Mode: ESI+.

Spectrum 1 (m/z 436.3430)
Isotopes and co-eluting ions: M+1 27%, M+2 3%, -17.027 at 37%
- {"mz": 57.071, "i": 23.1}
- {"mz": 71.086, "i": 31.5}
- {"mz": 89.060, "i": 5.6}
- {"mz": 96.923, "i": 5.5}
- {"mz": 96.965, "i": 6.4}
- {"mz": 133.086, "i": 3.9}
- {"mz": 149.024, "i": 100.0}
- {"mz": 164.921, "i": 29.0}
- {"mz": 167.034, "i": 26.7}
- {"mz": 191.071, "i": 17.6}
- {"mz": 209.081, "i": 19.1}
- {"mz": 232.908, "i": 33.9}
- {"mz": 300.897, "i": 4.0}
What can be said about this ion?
[M+NH4]+ of C26H42O4; a weak lead is Diisononyl phthalate, CC(C)CCCCCCOC(=O)c1ccccc1C(=O)OCCCCCCC(C)C or something close to it. (p = 0.68). Retention 428 s. Collision energy 27.5.
Possible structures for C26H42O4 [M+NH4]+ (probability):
Diisononyl phthalate, CC(C)CCCCCCOC(=O)c1ccccc1C(=O)OCCCCCCC(C)C: 27%
3-O-pentadecyl 1-O-propyl benzene-1,3-dicarboxylate, CCCCCCCCCCCCCCCOC(=O)c1cccc(C(=O)OCCC)c1: 3%
Dinonyl phthalate, CCCCCCCCCOC(=O)c1ccccc1C(=O)OCCCCCCCCC: 3%
Octyl decyl phthalate, CCCCCCCCCCOC(=O)c1ccccc1C(=O)OCCCCCCCC: 3%
other: 64%

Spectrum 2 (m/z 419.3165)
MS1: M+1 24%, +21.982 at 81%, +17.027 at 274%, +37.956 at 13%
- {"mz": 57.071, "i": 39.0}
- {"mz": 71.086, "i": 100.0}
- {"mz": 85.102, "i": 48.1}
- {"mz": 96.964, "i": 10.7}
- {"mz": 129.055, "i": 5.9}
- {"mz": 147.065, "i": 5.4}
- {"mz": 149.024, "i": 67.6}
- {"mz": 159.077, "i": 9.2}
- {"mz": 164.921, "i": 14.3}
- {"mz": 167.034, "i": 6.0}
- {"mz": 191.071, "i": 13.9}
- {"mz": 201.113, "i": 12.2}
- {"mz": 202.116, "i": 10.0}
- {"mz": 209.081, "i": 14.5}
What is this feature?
Fragments with one fitting formula: 159.077 C6H11N2O3+, 147.065 C6H11O4+, 129.055 C6H9O3+, 85.102 C6H13+. Retention 428 s. Collision energy 27.5.

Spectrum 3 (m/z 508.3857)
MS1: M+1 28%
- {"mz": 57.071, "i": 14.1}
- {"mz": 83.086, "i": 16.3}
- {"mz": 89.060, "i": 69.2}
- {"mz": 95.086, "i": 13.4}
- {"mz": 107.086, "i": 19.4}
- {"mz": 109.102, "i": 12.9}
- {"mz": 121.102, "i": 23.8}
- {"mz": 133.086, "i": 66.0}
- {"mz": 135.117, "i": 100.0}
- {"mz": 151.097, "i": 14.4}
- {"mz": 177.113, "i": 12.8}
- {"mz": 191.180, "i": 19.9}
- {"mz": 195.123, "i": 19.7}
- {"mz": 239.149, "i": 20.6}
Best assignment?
C26H54NO8+; most likely C26H50O8 as [M+NH4]+. No structure assigned. (p = 0.77). Retention 429 s. Collision energy 27.5.

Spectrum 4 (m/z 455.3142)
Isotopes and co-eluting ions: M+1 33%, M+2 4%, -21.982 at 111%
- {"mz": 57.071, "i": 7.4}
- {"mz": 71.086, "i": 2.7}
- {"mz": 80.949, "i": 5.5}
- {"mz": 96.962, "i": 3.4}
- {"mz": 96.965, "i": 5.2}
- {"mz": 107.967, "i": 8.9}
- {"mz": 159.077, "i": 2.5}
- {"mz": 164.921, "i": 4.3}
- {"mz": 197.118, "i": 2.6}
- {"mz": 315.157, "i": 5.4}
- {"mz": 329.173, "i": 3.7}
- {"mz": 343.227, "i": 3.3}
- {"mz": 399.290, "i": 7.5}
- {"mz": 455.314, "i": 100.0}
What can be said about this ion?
Best ion formula, uncertain: C27H44NaO4+. This scan alone may not settle the call. Retention 429 s. Collision energy 27.5.

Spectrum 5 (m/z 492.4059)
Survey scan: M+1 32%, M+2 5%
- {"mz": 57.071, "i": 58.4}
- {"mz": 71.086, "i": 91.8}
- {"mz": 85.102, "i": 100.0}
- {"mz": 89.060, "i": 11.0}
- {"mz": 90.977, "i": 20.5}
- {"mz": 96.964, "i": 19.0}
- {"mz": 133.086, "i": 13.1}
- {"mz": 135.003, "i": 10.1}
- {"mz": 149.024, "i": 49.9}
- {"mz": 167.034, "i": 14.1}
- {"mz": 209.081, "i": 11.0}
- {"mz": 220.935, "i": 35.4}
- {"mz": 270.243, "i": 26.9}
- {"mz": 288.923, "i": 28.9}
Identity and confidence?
Best ion formula, uncertain: C30H54NO4+. (p = 0.72). Retention 431 s. Collision energy 27.5.

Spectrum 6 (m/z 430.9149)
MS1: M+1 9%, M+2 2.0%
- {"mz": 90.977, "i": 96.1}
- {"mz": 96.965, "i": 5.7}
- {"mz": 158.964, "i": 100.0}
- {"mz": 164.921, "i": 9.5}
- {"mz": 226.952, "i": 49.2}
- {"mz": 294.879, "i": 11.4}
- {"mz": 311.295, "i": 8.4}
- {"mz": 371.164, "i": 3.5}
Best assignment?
Probably not a sample metabolite as such: salt cluster ion, C6H6O12Na7+. (p = 0.84). Retention 431 s. Collision energy 27.5.

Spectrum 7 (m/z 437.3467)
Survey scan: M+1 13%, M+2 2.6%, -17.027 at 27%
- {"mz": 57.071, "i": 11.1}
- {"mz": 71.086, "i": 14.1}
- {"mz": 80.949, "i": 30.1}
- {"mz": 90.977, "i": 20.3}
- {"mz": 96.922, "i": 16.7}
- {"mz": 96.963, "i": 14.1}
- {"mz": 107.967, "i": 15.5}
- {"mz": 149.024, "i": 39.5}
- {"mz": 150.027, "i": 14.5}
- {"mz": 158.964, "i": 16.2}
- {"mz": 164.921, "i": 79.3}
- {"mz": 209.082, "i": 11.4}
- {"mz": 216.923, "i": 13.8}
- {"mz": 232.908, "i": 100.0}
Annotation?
Composition C26H46NO4+; not identified further. The selected precursor is its M+1 isotope peak. Retention 431 s. Collision energy 27.5.

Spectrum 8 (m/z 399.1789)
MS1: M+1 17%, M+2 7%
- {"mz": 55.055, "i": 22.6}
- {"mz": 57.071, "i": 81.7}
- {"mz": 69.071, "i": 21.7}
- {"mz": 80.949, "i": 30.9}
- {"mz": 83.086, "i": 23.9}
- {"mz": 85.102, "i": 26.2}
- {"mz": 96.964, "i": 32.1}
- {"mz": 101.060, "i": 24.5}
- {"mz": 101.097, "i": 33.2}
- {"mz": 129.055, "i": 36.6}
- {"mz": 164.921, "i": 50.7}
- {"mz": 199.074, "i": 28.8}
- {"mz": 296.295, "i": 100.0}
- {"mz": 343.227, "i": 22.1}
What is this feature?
Composition C18H32KO7+; not identified further. Likely class: Carboxylic acids and derivatives. This ion alone may not settle the call. (p = 0.97). Retention 431 s. Collision energy 27.5.

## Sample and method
Species: Homo sapiens
MS platform: Thermo Q Exactive Orbitrap
Extract: acetonitrile phase (polar lipids)
Material: adipose tissue
Clinical group: healthy
This injection: chromatography: Reversed phase; Thermo Accucore C18 (150 x 2.1mm,2.6um); sample source: Gluteal WAT; extraction phase: ACN
Dataset: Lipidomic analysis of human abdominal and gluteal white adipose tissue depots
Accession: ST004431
